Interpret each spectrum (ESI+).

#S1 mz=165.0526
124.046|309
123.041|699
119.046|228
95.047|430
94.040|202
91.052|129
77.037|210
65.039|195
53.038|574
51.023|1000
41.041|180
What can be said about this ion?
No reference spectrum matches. Formula: undetermined. Neutral losses: C2H2O3 to 91.052. Low-mass fragments fit 65.039 C5H5+. Elutes at 3.0 min. CE 20.

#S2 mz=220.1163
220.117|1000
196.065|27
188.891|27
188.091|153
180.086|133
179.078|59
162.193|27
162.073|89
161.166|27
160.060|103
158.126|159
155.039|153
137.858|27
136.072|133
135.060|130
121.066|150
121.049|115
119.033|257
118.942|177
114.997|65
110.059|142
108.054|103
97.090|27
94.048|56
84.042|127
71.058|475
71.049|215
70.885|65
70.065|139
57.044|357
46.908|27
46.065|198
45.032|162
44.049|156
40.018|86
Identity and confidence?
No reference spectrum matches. Ranked ion formulas (unconfirmed): C10H14N5O+ (score 0.10, explains 81%). Neutral losses: CH4O to 188.091. Low-mass fragments fit 71.058 C3H7N2+, 57.044 C2H5N2+, 46.065 C2H8N+. Elutes at 3.1 min. CE 20.

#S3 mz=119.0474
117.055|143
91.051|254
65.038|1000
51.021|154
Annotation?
Tentative composition C8H7O+. This scan alone may not settle the call. Elutes at 3.1 min. CE 20.
Chance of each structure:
Phenylacetic acid, O=C(O)Cc1ccccc1 as [M+H-H2O]+ 8%
Benzofuran, c1ccc2occc2c1 as [M+H]+ 5%
not listed 87%

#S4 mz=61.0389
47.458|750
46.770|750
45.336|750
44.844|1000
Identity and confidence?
Tentative composition CH5N2O+. This scan alone may not settle the call. Some main peaks are unassigned, so the spectrum may be mixed. Elutes at 3.1 min. CE 20.

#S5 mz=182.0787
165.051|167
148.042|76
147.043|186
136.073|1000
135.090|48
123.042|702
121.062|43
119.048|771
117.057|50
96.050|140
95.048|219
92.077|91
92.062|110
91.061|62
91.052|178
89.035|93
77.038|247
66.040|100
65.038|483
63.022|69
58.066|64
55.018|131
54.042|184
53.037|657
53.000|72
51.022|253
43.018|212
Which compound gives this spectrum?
Tentative composition C9H12NO3+. Elutes at 3.1 min. CE 20.

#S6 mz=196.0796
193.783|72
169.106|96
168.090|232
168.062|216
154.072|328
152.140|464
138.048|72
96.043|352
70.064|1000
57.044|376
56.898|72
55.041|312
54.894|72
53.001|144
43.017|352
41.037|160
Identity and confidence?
C7H10N5O2+; most likely C7H9N5O2 as [M+H]+. No structure assigned. This scan alone may not settle the call. Elutes at 3.1 min. CE 20.
Chance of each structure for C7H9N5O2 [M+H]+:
2-Amino-4-hydroxy-6-(hydroxymethyl)-7,8-dihydropteridine, Nc1nc(=O)c2c([nH]1)NCC(CO)=N2 37%
not listed 63%

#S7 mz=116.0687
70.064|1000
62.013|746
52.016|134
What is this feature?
The ion is C5H10NO2+. This scan alone may not settle the call. Elutes at 3.1 min. CE 20.
Chance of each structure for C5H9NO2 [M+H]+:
Proline, O=C(O)C1CCCN1 29%
Allylglycine, C=CCC(N)C(=O)O 4%
not listed 67%

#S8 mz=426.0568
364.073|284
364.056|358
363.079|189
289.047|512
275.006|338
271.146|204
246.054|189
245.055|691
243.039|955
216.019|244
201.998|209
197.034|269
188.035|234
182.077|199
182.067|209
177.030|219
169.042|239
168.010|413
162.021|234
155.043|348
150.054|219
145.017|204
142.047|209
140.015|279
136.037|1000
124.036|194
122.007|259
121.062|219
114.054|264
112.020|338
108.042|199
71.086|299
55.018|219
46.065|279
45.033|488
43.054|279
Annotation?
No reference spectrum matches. Ranked ion formulas (unconfirmed): C16H16N3O9S+ (score 0.17, explains 100%). Low-mass fragments fit 71.086 C5H11+, 45.033 C2H5O+, 43.054 C3H7+. Elutes at 3.1 min. CE 20.

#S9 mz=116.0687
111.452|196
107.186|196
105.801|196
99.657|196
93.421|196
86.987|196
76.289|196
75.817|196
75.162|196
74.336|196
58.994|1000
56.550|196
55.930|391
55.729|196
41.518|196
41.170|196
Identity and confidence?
The ion is C5H10NO2+. This scan alone may not settle the call. Some main peaks are unassigned, so the spectrum may be mixed. Elutes at 3.1 min. CE 20.

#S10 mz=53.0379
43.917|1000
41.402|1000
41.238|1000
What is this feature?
The ion is C4H5+. May be an in-source fragment. Elutes at 3.1 min. CE 20.

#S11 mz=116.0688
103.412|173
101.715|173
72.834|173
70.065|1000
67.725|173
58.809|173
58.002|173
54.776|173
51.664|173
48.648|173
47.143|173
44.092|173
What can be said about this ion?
The ion is C5H10NO2+. This scan alone may not settle the call. Some main peaks are unassigned, so the spectrum may be mixed. Elutes at 3.1 min. CE 20.

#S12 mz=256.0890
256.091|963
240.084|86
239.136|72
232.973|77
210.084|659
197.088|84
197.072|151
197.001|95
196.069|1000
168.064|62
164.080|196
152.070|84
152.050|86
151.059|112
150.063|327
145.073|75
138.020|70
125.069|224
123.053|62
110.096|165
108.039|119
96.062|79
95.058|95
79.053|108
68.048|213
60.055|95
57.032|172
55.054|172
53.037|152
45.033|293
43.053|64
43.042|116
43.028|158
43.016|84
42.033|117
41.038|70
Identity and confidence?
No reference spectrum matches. Formula: undetermined. Neutral losses: CH2O2 to 210.084, C2H4O2 to 196.069. Low-mass fragments fit 57.032 C3H5O+, 55.054 C4H7+, 45.033 C2H5O+. Elutes at 3.1 min. CE 20.

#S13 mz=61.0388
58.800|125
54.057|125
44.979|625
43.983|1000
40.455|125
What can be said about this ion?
Tentative composition CH5N2O+. Elutes at 3.1 min. CE 20.

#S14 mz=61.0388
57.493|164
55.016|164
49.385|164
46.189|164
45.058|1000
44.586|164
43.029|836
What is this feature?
The ion is CH5N2O+. This scan alone may not settle the call. Elutes at 3.1 min. CE 20.

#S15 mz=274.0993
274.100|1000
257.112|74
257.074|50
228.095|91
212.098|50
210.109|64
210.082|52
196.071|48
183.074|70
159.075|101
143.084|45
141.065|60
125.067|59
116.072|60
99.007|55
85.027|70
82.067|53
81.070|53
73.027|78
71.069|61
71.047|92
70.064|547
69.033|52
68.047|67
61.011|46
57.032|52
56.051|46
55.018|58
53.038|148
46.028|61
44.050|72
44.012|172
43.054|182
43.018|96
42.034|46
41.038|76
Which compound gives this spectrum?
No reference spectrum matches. Ranked ion formulas (unconfirmed): C10H16N3O6+ (score 0.49, explains 88%). Neutral losses: CH2O2 to 228.095. Low-mass fragments fit 70.064 C4H8N+, 43.054 C3H7+, 43.018 C2H3O+. Elutes at 3.1 min. CE 20.

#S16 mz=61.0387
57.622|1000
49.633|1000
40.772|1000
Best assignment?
The ion is CH5N2O+. This scan alone may not settle the call. Elutes at 3.1 min. CE 20.

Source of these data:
Organism: Homo sapiens
Acquired on: Bruker TIMS tof MS
Material: urine
Extract: FASP filtrate
This injection: sample source: Urine; chromatography: Reversed phase; Bruker Intensity Solo 1.8 C18-2 (2.1 × 100 mm 1.8 μm 90 Å); factor: Metabolite peak Area
Dataset: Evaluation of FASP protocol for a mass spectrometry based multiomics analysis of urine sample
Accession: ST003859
